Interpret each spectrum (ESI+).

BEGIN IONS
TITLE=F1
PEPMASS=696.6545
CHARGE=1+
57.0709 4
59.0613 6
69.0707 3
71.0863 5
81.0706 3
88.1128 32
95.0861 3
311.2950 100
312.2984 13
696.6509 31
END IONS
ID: Fragments with one fitting formula: 88.1128 C5H14N+, 59.0613 C2H7N2+. Formula candidates: C43H86NO5+ 0.34. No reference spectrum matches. Retention 818 s.

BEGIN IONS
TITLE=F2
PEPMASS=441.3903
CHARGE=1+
57.0708 64 C4H9+
59.0613 75
71.0864 100 C5H11+
85.1018 34 C6H13+
87.0447 12 C4H7O2+
91.9312 39
101.0605 75 C5H9O2+
111.0444 54 C6H7O2+
129.0552 77 C6H9O3+
147.0658 63 C6H11O4+
END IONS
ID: C27H53O4+; most likely C27H52O4 as [M+H]+. No structure assigned. Class: Fatty Acyls. Retention 722 s.
Structure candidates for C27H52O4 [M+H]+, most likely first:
- CCCCCCCCCCCCCOC(=O)CCCCC(=O)OCCCCCCCC (in silico) (14%)
- not listed (86%)

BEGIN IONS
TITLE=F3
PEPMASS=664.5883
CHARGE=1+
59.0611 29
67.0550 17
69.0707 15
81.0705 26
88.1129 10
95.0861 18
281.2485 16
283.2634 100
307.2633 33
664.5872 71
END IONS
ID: Fragments with one fitting formula: 95.0861 C7H11+, 88.1129 C5H14N+, 81.0705 C6H9+, 69.0707 C5H9+, 67.0550 C5H7+, 59.0611 C2H7N2+. No formula scored well. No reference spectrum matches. Retention 707 s.

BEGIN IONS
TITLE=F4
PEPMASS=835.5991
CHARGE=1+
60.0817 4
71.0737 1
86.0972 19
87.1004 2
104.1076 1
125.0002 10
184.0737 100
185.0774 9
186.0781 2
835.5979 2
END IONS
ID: A weak lead: PC 40:6, C48H84NO8P, [M+H]+. What was isolated is the M+1 isotope of that ion. Retention 759 s.

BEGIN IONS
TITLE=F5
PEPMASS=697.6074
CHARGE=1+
59.0613 100 C2H7N2+
69.0707 3
81.0705 3
91.9311 14
113.0746 2
309.2804 9 C20H37O2+
310.2828 15
311.2933 17
312.2990 17
313.3034 9
END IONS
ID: Tentative composition C41H81N2O6+. This ion alone may not settle the call. Retention 788 s.

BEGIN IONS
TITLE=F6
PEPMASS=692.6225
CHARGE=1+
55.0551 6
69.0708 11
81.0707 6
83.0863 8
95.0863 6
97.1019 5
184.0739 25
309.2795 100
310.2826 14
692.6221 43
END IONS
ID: Fragments with one fitting formula: 97.1019 C7H13+, 95.0863 C7H11+, 83.0863 C6H11+, 81.0707 C6H9+, 69.0708 C5H9+, 55.0551 C4H7+. Formula candidates: C43H82NO5+ 0.24. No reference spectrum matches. Retention 758 s.

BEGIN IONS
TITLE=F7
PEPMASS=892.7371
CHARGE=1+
67.0551 76 C5H7+
79.0550 53 C6H7+
81.0707 100 C6H9+
88.1128 47
91.0550 48 C7H7+
93.0706 61 C7H9+
95.0862 85 C7H11+
121.1016 39 C9H13+
595.4728 38 C39H63O4+
597.4890 61 C39H65O4+
END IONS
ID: Ion formula C57H98NO6+; adduct and structure open. Class: Glycerolipids. A better scan would help confirm this. Retention 927 s.

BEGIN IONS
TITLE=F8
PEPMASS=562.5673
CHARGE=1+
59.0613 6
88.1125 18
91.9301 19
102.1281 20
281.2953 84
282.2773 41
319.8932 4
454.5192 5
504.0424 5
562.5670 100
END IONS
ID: Fragments with one fitting formula: 102.1281 C6H16N+, 88.1125 C5H14N+, 59.0613 C2H7N2+. No formula scored well. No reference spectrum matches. Retention 687 s.

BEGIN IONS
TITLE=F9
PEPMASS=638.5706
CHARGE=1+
59.0612 18
69.0706 11 C5H9+
71.0865 6 C5H11+
83.0863 8 C6H11+
255.2325 100 C16H31O2+
281.2482 23 C18H33O2+
283.2645 33 C18H35O2+
309.2787 76 C20H37O2+
310.2824 17
638.5716 83 C39H76NO5+ (precursor)
END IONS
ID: Tentative composition C39H76NO5+. Retention 677 s.

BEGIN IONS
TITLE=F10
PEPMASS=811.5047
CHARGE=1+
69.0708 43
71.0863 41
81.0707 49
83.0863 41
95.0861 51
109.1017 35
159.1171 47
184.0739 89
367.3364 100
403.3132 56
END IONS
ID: Fragments with one fitting formula: 159.1171 C12H15+, 109.1017 C8H13+, 95.0861 C7H11+, 83.0863 C6H11+, 81.0707 C6H9+, 71.0863 C5H11+, 69.0708 C5H9+. No formula scored well. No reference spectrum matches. Retention 1009 s.

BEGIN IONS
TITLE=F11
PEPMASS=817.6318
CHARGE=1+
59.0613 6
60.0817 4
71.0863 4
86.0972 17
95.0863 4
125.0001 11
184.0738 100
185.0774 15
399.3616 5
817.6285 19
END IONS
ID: Fragments with one fitting formula: 86.0972 C5H12N+, 59.0613 C2H7N2+. No formula scored well. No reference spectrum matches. Retention 909 s.

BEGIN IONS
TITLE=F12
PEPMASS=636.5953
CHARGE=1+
57.0707 7 C4H9+
69.0707 13 C5H9+
71.0863 7 C5H11+
81.0706 7 C6H9+
83.0863 10 C6H11+
283.2637 100 C18H35O2+
284.2673 12
309.2794 76 C20H37O2+
310.2830 6
636.5943 68 C40H78NO4+ (precursor)
END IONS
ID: C40H78NO4+; most likely C40H78NO4 as [M]+. No structure assigned. Retention 753 s.
Structure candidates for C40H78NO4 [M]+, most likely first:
- CCCCCCCCC=CCCCCCCCC(=O)OCC[N+](C)(C)CCOC(=O)CCCCCCCCCCCCCCC (in silico) (21%)
- not listed (79%)

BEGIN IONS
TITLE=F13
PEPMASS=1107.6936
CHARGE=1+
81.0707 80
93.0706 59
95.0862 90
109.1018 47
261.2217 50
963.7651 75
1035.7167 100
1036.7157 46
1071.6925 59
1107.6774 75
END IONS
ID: Fragments with one fitting formula: 109.1018 C8H13+, 95.0862 C7H11+, 93.0706 C7H9+, 81.0707 C6H9+. No formula scored well. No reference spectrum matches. Retention 880 s.

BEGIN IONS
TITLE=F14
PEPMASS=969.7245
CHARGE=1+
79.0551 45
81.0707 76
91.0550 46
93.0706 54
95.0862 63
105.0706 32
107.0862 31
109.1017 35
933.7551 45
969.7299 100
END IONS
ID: Mass differences fit HCl to 933.7551. Fragments with one fitting formula: 109.1017 C8H13+, 107.0862 C8H11+, 105.0706 C8H9+, 95.0862 C7H11+, 93.0706 C7H9+, 91.0550 C7H7+, 81.0707 C6H9+, 79.0551 C6H7+. No formula scored well. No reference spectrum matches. Retention 936 s.

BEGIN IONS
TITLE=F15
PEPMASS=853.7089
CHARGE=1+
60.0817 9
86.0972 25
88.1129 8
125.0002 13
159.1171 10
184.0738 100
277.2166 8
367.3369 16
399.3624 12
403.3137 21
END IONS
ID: Fragments with one fitting formula: 159.1171 C12H15+, 88.1129 C5H14N+, 86.0972 C5H12N+, 60.0817 C3H10N+. No formula scored well. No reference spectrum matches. Retention 910 s.

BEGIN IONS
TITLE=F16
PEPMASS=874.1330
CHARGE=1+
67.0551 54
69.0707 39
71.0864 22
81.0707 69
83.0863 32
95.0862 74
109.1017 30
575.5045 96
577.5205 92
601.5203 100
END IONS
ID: Fragments with one fitting formula: 109.1017 C8H13+, 95.0862 C7H11+, 83.0863 C6H11+, 81.0707 C6H9+, 71.0864 C5H11+, 69.0707 C5H9+, 67.0551 C5H7+. No formula scored well. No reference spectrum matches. Retention 990 s.

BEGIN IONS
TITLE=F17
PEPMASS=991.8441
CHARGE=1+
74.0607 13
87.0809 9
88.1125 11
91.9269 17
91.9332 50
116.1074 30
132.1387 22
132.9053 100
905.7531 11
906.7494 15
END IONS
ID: Ion formula C63H111N2O6+; adduct and structure open. This ion alone may not settle the call. Much of the strong signal is not assigned to this ion. Retention 993 s.

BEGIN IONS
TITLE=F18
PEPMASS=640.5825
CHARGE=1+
57.0709 6 C4H9+
71.0864 6 C5H11+
91.9333 5
95.0863 4 C7H11+
255.2323 13 C16H31O2+
283.2637 100 C18H35O2+
284.2665 9
311.2950 13 C20H39O2+
529.2274 3
640.5885 40 C39H78NO5+ (precursor)
END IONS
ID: Tentative composition C39H78NO5+. Retention 752 s.

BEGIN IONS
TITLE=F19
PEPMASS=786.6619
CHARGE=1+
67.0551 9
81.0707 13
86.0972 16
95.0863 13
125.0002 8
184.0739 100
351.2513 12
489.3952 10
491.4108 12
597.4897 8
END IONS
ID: Fragments with one fitting formula: 95.0863 C7H11+, 86.0972 C5H12N+, 81.0707 C6H9+, 67.0551 C5H7+. No formula scored well. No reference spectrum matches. Retention 888 s.

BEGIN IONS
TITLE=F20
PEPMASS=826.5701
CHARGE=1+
59.0614 3
60.0818 4 C3H10N+
86.0972 26 C5H12N+
91.9324 2
125.0003 11
162.9560 7
184.0738 100
185.0774 9
767.5005 5 C44H73NaO7P+ (loss of C3H9N)
826.5669 10
END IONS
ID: Tentative composition C47H82NNaO7P+. This ion alone may not settle the call. Retention 810 s.

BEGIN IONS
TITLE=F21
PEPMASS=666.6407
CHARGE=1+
57.0708 5 C4H9+
59.0613 66
69.0708 3
71.0864 5 C5H11+
85.1019 3
95.0863 3
102.1283 3
311.2950 100 C20H39O2+
312.2982 14
666.6419 33 C42H84NO4+ (precursor)
END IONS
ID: C42H84NO4+; most likely C42H84NO4 as [M]+. No structure assigned. Retention 819 s.
Structure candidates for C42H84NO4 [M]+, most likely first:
- dimethylbis[2-(octadecanoyloxy)ethyl]azanium, CCCCCCCCCCCCCCCCCC(=O)OCC[N+](C)(C)CCOC(=O)CCCCCCCCCCCCCCCCC (49%)
- not listed (51%)

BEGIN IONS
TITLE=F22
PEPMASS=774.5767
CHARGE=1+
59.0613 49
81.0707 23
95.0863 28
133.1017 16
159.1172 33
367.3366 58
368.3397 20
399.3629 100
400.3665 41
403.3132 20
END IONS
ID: Fragments with one fitting formula: 159.1172 C12H15+, 133.1017 C10H13+, 95.0863 C7H11+, 81.0707 C6H9+, 59.0613 C2H7N2+. No formula scored well. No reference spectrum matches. Retention 948 s.

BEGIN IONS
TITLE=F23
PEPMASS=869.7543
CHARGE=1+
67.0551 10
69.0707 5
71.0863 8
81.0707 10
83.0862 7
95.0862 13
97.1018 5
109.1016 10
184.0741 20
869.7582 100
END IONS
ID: Fragments with one fitting formula: 109.1016 C8H13+, 97.1018 C7H13+, 95.0862 C7H11+, 83.0862 C6H11+, 81.0707 C6H9+, 71.0863 C5H11+, 69.0707 C5H9+, 67.0551 C5H7+. No formula scored well. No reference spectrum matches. Retention 1013 s.

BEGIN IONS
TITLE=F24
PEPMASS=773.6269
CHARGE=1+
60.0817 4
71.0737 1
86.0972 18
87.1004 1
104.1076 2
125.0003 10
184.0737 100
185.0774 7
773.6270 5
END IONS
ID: Likely the lipid PC O-36:2 (C44H86NO7P, [M+H]+). What was isolated is the M+1 isotope of that ion. Retention 812 s.

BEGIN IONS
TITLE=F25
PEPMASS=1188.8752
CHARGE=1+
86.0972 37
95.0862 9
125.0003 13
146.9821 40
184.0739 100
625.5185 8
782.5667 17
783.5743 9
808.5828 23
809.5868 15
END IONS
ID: Fragments with one fitting formula: 95.0862 C7H11+, 86.0972 C5H12N+. No formula scored well. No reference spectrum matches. Retention 779 s.

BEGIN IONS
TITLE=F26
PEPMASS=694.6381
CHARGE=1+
57.0709 8 C4H9+
69.0708 11 C5H9+
81.0708 8 C6H9+
83.0865 10 C6H11+
95.0863 8 C7H11+
309.2796 73 C20H37O2+
311.2952 100 C20H39O2+
312.2978 11
495.2702 9
694.6352 63 C43H84NO5+ (precursor)
END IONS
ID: Tentative composition C43H84NO5+. Retention 787 s.
Structure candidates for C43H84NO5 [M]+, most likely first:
- CCCCCCCCC=CCCCCCCCC(=O)OCC[N+](C)(CCO)CCOC(=O)CCCCCCCCCCCCCCCCC (48%)
- not listed (52%)

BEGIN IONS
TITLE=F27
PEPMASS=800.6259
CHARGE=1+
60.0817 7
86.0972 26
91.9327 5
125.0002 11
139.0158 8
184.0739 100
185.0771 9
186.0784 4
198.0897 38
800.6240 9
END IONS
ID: Fragments with one fitting formula: 86.0972 C5H12N+, 60.0817 C3H10N+. No formula scored well. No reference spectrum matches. Retention 789 s.

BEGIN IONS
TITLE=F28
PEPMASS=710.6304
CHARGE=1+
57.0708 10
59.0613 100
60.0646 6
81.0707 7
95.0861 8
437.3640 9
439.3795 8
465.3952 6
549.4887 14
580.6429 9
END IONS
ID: Ion formula C43H84NO6+; adduct and structure open. Much of the strong signal is not assigned to this ion. Retention 902 s.

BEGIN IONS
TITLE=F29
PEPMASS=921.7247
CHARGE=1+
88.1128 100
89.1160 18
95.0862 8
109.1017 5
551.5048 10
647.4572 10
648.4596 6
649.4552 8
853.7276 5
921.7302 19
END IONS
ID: Fragments with one fitting formula: 109.1017 C8H13+, 95.0862 C7H11+, 88.1128 C5H14N+. No formula scored well. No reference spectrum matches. Retention 989 s.

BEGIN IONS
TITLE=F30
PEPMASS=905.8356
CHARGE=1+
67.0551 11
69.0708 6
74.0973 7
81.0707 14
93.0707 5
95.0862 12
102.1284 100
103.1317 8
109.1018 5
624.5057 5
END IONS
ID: Tentative composition C57H110NO6+. Class: Glycerolipids. What was isolated is the M+1 isotope of that ion. Retention 970 s.

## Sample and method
Species: Homo sapiens
MS platform: Q-Exactive
Preparation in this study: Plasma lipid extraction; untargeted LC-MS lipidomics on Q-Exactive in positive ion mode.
Material: plasma
Clinical group: early-stage lung cancer
Method: positive mode LC-MS, Q-Exactive
Study: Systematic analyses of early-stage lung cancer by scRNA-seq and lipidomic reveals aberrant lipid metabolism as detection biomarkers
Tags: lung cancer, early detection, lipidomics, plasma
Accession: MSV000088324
